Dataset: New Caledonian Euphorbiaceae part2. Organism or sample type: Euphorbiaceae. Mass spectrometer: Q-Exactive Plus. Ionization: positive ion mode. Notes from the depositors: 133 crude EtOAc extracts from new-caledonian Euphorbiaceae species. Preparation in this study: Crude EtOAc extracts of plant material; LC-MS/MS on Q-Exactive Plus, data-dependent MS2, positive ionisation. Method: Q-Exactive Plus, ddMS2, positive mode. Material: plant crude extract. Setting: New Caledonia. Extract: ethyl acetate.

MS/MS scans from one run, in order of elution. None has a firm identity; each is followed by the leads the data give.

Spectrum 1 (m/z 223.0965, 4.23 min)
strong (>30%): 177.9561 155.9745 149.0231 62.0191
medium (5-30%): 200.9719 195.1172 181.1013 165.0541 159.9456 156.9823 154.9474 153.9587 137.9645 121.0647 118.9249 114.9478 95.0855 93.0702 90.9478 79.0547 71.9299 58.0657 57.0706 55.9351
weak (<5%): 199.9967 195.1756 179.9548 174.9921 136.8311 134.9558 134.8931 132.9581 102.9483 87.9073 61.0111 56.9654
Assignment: By mass alone: 149.0231 C8H5O3+, 121.0647 C8H9O+, 95.0855 C7H11+, 93.0702 C7H9+, 79.0547 C6H7+, 58.0657 C3H8N+.

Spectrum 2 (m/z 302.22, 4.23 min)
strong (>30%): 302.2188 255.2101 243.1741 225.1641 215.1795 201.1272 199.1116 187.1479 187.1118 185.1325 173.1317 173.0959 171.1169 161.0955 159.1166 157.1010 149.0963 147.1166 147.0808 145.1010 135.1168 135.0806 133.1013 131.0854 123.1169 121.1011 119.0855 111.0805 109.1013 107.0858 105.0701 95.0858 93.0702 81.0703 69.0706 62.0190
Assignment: Likely formula C20H28O2 ([M+H]+, ion C20H29O2+). What was isolated is the M+1 isotope of that ion. Confidence 0.74.

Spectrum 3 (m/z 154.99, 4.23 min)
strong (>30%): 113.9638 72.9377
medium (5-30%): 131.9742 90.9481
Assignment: Reads as inorganic or metal-containing ion. Confidence 0.80.

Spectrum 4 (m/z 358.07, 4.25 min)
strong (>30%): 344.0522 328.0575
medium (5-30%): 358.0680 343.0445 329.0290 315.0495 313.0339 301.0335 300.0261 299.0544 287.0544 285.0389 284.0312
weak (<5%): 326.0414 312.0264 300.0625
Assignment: Likely iron adduct ion: FeC14H22O7+. Confidence 0.90.

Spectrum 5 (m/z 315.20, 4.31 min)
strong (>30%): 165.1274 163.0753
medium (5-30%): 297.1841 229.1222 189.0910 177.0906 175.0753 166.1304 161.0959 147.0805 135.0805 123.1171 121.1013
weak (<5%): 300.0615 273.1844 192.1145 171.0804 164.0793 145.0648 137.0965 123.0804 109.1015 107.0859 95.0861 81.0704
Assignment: By mass alone: 165.1274 C11H17O+, 123.1171 C9H15+, 121.1013 C9H13+.

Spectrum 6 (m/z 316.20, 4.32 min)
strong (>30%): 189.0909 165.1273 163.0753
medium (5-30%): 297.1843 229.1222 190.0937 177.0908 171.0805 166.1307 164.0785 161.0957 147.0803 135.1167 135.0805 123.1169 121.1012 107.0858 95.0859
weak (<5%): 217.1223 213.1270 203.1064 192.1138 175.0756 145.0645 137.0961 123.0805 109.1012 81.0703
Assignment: By mass alone: 165.1273 C11H17O+, 135.1167 C10H15+, 135.0805 C9H11O+, 123.1169 C9H15+, 121.1012 C9H13+, 107.0858 C8H11+, 95.0859 C7H11+.

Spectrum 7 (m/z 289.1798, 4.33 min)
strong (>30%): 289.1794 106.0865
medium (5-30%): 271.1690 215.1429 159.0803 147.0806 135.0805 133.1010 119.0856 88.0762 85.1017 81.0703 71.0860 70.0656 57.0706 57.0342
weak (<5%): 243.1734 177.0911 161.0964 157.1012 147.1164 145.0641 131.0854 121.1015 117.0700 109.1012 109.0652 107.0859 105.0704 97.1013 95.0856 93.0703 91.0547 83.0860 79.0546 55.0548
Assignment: By mass alone: 159.0803 C11H11O+, 135.0805 C9H11O+, 133.1010 C10H13+, 131.0854 C10H11+, 121.1015 C9H13+, 119.0856 C9H11+, 117.0700 C9H9+, 109.1012 C8H13+, 107.0859 C8H11+, 95.0856 C7H11+, 93.0703 C7H9+, 91.0547 C7H7+, 88.0762 C4H10NO+, 85.1017 C6H13+, 83.0860 C6H11+, 81.0703 C6H9+, 79.0546 C6H7+, 71.0860 C5H11+, 70.0656 C4H8N+, 57.0342 C3H5O+, 55.0548 C4H7+.

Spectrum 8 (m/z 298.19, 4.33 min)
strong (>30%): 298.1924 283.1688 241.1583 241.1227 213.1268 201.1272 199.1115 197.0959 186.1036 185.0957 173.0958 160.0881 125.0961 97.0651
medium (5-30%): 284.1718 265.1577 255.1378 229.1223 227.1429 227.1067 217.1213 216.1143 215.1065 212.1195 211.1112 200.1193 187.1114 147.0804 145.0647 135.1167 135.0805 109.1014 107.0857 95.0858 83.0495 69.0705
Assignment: By mass alone: 135.1167 C10H15+, 135.0805 C9H11O+, 125.0961 C8H13O+, 109.1014 C8H13+, 107.0857 C8H11+, 97.0651 C6H9O+, 95.0858 C7H11+, 83.0495 C5H7O+, 69.0705 C5H9+.
